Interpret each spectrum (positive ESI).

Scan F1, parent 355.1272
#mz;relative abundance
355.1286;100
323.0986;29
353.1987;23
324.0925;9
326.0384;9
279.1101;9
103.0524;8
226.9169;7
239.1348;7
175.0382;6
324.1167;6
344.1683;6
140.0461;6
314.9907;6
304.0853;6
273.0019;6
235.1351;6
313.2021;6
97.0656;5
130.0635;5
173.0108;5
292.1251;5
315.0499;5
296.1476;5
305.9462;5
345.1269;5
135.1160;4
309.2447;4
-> Best ion formula, uncertain: C17H20N2NaO5+. This scan alone may not settle the call. Retention 194 s.

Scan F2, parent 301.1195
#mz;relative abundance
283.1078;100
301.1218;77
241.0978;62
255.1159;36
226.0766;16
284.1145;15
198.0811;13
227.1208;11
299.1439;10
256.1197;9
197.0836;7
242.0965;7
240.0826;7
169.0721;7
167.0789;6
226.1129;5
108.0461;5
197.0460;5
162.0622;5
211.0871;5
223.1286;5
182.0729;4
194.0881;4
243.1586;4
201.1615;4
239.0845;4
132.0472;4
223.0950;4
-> Likely formula C16H16N2O4 ([M+H]+, ion C16H17N2O4+). Estimated probability 0.85. Retention 205 s.
Annotated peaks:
  m/z 301.1218 C16H17N2O4+ (precursor)
  m/z 283.1078 C16H15N2O3+ (H2O lost)
  m/z 255.1159 C15H15N2O2+ (CH2O2 lost)
  m/z 241.0978 C14H13N2O2+ (C2H4O2 lost)
  m/z 211.0871 C13H11N2O+ (C3H6O3 lost)
  m/z 108.0461 C6H6NO+

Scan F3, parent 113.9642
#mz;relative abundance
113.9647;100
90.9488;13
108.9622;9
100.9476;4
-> Reads as inorganic or metal-containing ion. This scan alone may not settle the call. Estimated probability 0.77. Retention 201 s.

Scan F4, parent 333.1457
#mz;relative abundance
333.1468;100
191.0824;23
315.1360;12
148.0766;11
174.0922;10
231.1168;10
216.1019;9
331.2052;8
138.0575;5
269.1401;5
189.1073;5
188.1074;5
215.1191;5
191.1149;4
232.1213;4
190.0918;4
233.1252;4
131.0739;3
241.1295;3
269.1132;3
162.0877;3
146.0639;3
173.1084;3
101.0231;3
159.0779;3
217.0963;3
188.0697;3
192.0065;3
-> Best ion formula, uncertain: C17H21N2O5+. Estimated probability 0.57. Retention 191 s.
Candidates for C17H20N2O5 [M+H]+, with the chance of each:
  0.05 C=CCN1C(=O)C(C)(C)Oc2ccc(NC(=O)CCC(=O)O)cc21
  0.04 C=CCN1C(=O)C(CC)Oc2ccc(NC(=O)CCC(=O)O)cc21
  0.04 C=CCN1C(=O)C(C)(C)Oc2cc(NC(=O)CCC(=O)O)ccc21
  0.87 none of these
Annotated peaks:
  m/z 333.1468 C17H21N2O5+ (precursor)
  m/z 315.1360 C17H19N2O4+ (H2O lost)
  m/z 269.1132 C12H17N2O5+ (C5H4 lost)
  m/z 217.0963 C12H13N2O2+
  m/z 216.1019 C13H14NO2+
  m/z 215.1191 C13H15N2O+
  m/z 191.0824 C10H11N2O2+
  m/z 188.1074 C12H14NO+
  m/z 188.0697 C11H10NO2+
  m/z 174.0922 C11H12NO+
  m/z 173.1084 C11H13N2+
  m/z 159.0779 C6H11N2O3+
  m/z 148.0766 C9H10NO+
  m/z 101.0231 C4H5O3+

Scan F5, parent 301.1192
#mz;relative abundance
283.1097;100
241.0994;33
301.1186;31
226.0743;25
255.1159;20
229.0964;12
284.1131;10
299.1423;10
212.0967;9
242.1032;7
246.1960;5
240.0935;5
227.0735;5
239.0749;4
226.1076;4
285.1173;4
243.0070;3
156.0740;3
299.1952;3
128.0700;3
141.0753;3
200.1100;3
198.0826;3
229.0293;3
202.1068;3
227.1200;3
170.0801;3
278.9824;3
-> Likely formula C16H16N2O4 ([M+H]+, ion C16H17N2O4+). Estimated probability 0.85. Retention 199 s.
Annotated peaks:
  m/z 301.1186 C16H17N2O4+ (precursor)
  m/z 283.1097 C16H15N2O3+ (H2O lost)
  m/z 255.1159 C15H15N2O2+ (CH2O2 lost)
  m/z 241.0994 C14H13N2O2+ (C2H4O2 lost)
  m/z 229.0964 C13H13N2O2+ (C3H4O2 lost)

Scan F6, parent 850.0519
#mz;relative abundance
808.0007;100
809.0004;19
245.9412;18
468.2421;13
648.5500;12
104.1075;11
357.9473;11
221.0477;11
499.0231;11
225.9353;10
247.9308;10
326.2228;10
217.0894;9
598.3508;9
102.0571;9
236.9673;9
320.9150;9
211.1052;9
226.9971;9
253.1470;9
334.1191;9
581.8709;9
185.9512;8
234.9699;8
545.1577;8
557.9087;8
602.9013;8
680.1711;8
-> Neutral losses: C3H6 to 808.0007. Small ions: 104.1075 C5H14NO+. Retention 210 s.

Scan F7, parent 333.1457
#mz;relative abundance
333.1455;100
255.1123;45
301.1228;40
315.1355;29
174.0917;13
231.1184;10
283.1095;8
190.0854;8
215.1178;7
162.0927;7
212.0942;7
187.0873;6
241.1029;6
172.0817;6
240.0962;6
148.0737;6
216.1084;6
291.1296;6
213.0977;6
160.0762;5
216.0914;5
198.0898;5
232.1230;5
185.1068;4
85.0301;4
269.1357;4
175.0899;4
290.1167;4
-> Best ion formula, uncertain: C17H21N2O5+. Estimated probability 0.78. Retention 203 s.
Annotated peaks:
  m/z 333.1455 C17H21N2O5+ (precursor)
  m/z 315.1355 C17H19N2O4+ (H2O lost)
  m/z 283.1095 C16H15N2O3+ (CH6O2 lost)
  m/z 255.1123 C15H15N2O2+ (C2H6O3 lost)
  m/z 215.1178 C13H15N2O+
  m/z 212.0942 C10H14NO4+
  m/z 190.0854 C11H12NO2+
  m/z 187.0873 C11H11N2O+
  m/z 185.1068 C12H13N2+
  m/z 174.0917 C11H12NO+
  m/z 162.0927 C10H12NO+
  m/z 160.0762 C10H10NO+

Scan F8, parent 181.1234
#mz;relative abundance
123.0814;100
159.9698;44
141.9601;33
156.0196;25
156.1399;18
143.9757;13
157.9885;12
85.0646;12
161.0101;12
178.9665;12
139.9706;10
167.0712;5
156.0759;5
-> Best ion formula, uncertain: C11H17O2+. This scan alone may not settle the call. Some main peaks are unassigned, so the spectrum may be mixed. Retention 207 s.

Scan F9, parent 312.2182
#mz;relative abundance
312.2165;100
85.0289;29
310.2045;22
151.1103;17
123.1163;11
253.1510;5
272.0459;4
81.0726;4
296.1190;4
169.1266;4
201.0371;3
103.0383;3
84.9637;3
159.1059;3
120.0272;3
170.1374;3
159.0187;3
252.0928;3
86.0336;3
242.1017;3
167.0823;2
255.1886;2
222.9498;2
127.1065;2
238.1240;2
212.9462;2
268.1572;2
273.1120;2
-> Likely formula C17H29NO4 ([M+H]+, ion C17H30NO4+). Retention 203 s.

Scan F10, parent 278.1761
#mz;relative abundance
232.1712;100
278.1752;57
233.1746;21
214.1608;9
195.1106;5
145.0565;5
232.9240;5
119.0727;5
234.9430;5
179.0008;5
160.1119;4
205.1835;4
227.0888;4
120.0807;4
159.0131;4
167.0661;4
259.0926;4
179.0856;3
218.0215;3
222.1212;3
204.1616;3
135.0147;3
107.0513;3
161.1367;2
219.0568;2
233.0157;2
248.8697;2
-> Likely formula C16H23NO3 ([M+H]+, ion C16H24NO3+). Estimated probability 0.84. Retention 201 s.
Annotated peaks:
  m/z 278.1752 C16H24NO3+ (precursor)
  m/z 232.1712 C15H22NO+ (CH2O2 lost)
  m/z 214.1608 C15H20N+ (CH2O2 + H2O lost)

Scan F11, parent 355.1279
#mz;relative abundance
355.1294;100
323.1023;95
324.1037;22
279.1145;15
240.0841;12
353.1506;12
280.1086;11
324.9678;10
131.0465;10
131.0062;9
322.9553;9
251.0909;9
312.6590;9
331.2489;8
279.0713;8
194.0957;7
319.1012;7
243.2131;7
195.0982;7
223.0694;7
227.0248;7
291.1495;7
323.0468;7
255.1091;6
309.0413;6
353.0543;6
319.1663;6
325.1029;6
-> Best ion formula, uncertain: C17H20N2NaO5+. Another ion of the same compound would help confirm this. Estimated probability 0.81. Retention 199 s.
Annotated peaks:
  m/z 355.1294 C17H20N2NaO5+ (precursor)
  m/z 323.1023 C16H16N2NaO4+ (CH4O lost)
  m/z 279.1145 C17H15N2O2+ (H5NaO3 lost)
  m/z 240.0841 C9H15NNaO5+
  m/z 223.0694 C8H12N2NaO4+
  m/z 195.0982 C6H15N2O5+

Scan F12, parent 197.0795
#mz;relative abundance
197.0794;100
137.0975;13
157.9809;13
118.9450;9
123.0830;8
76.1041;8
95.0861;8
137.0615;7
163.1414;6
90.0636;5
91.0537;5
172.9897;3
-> Ion formula C8H14NaO4+; adduct and structure open. Another ion of the same compound would help confirm this. Retention 188 s.

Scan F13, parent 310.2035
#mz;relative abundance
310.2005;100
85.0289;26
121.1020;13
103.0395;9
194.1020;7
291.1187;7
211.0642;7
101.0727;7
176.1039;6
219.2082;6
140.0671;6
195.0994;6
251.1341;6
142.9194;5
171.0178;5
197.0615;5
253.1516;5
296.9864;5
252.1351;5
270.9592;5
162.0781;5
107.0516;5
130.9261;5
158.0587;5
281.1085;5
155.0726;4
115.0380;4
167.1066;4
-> Best ion formula, uncertain: C17H28NO4+. Retention 208 s.

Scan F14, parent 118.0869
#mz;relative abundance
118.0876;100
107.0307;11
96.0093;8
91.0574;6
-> Best ion formula, uncertain: C5H12NO2+. Retention 194 s.

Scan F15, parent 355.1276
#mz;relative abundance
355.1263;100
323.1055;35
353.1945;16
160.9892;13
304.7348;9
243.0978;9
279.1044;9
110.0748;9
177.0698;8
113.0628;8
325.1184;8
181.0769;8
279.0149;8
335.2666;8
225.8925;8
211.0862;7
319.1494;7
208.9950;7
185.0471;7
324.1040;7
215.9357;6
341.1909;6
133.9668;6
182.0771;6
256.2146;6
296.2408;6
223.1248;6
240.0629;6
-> Best ion formula, uncertain: C17H20N2NaO5+. This scan alone may not settle the call. Retention 195 s.

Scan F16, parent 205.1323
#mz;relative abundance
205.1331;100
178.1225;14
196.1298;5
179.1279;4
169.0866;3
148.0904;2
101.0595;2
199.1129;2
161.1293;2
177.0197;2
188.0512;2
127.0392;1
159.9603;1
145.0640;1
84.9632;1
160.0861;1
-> Ion formula C10H18N2NaO+; adduct and structure open. This scan alone may not settle the call. Retention 186 s.

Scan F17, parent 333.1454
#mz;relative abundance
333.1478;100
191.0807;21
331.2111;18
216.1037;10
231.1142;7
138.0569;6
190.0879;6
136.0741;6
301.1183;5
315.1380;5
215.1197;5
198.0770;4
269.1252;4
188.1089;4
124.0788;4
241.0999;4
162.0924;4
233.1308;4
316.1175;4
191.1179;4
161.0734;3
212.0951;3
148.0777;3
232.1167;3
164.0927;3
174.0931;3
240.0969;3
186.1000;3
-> Likely formula C17H20N2O5 ([M+H]+, ion C17H21N2O5+). This scan alone may not settle the call. Estimated probability 0.90. Retention 192 s.
Annotated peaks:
  m/z 333.1478 C17H21N2O5+ (precursor)
  m/z 316.1175 C17H18NO5+ (NH3 lost)
  m/z 301.1183 C16H17N2O4+ (CH4O lost)
  m/z 241.0999 C14H13N2O2+ (C3H8O3 lost)
  m/z 233.1308 C13H17N2O2+
  m/z 231.1142 C13H15N2O2+
  m/z 216.1037 C13H14NO2+
  m/z 215.1197 C13H15N2O+
  m/z 198.0770 C9H12NO4+
  m/z 191.1179 C11H15N2O+
  m/z 191.0807 C10H11N2O2+
  m/z 190.0879 C11H12NO2+
  m/z 188.1089 C12H14NO+
  m/z 174.0931 C11H12NO+
  m/z 164.0927 C6H14NO4+
  m/z 162.0924 C10H12NO+

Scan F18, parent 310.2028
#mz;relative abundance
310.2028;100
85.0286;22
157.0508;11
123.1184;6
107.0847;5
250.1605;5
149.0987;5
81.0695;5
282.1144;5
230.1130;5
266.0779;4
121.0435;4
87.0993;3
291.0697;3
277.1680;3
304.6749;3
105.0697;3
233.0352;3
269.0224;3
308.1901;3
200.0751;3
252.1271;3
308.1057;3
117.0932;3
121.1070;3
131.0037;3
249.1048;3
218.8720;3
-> Best ion formula, uncertain: C17H28NO4+. Retention 205 s.

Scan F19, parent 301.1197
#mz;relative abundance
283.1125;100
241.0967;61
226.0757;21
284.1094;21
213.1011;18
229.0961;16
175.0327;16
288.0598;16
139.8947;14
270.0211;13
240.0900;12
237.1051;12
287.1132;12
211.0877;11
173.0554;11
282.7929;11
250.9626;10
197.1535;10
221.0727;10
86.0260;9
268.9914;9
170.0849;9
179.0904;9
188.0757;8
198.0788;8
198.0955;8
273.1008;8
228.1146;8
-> Likely formula C16H16N2O4 ([M+H]+, ion C16H17N2O4+). Retention 200 s.

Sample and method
Sample origin: Homo sapiens
Mass spectrometer: maXis 4G
Preparation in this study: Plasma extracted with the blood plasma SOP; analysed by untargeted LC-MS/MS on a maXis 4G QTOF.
Clinical group: healthy
Material: blood plasma
Dataset: Nobel twin study blood plasma
Keywords: blood, serum, twins, NAFLD, Cirrhosis
